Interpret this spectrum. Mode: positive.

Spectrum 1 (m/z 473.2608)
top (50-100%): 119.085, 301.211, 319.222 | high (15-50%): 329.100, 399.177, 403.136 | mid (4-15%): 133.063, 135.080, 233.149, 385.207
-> Small ions: 135.080 C9H11O+, 119.085 C9H11+. Formula: undetermined. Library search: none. Eluted at 645 s.

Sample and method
Organism: Homo sapiens
Instrument: LTQ Orbitrap Velos
Preparation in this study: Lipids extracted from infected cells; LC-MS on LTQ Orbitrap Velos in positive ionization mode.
Dose: MOI 5
Material: cells
Treatment: mock infection
Method: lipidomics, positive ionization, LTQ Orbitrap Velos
Time: 0 h post-infection
Strain: 2B4
Title: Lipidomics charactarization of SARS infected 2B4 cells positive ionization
Keywords: proteomics
